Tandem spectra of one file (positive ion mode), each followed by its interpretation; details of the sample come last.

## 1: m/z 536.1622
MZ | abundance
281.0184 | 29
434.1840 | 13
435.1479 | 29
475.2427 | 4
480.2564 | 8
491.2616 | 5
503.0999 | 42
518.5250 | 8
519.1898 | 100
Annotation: Likely siloxane background ion. This scan alone may not settle the call. Estimated probability 0.93. Elutes at 1048 s.

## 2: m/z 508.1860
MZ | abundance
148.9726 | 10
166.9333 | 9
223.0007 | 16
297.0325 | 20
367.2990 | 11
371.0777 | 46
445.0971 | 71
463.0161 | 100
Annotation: Likely siloxane background ion. This scan alone may not settle the call. Estimated probability 0.93. Elutes at 1050 s.

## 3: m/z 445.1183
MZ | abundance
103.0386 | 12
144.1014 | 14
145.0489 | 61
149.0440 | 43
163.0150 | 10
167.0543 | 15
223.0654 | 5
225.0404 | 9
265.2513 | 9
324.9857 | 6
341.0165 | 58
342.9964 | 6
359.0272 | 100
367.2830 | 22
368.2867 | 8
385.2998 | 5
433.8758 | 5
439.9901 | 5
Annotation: Likely siloxane background ion. Estimated probability 0.95. Elutes at 1051 s.

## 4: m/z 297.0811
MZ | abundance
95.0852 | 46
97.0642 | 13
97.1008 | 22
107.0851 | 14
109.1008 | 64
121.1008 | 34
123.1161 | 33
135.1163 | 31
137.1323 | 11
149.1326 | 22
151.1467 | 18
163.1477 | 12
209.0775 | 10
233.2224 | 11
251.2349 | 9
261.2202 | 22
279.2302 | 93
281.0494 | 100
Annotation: Likely siloxane background ion. This scan alone may not settle the call. Estimated probability 0.93. Elutes at 1059 s.

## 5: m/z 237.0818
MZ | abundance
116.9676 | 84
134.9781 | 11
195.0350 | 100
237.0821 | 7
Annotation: Reads as calcium adduct ion (CaC8H21O3S+). Estimated probability 0.93. Elutes at 1074 s.

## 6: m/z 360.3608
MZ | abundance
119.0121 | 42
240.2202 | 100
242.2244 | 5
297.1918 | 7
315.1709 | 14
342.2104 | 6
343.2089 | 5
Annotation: The ion is C25H46N+. This scan alone may not settle the call. Some main peaks are unassigned, so the spectrum may be mixed. Elutes at 1077 s.

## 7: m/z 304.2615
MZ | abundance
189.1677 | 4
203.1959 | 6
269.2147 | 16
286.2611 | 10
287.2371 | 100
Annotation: The ion is C20H34NO+. This scan alone may not settle the call. Estimated probability 0.98. Elutes at 1078 s.

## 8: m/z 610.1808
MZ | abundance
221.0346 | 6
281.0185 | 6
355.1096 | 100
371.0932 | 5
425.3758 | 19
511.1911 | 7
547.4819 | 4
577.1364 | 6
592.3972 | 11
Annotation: Likely siloxane background ion. This scan alone may not settle the call. Estimated probability 0.93. Elutes at 1080 s.

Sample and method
Species: Mus musculus
Acquired on: LTQ Orbitrap Velos Pro
Study design: Lipidomics of mouse lung after infection with wild-type or mutant H7N9 influenza virus, compared with mock inoculation. Lungs were collected at 1, 2, 4 and 7 days after infection with about 5 biological replicates per group.
Material: lung
Treatment: mock inoculation (PBS)
Time: 7 days
Method: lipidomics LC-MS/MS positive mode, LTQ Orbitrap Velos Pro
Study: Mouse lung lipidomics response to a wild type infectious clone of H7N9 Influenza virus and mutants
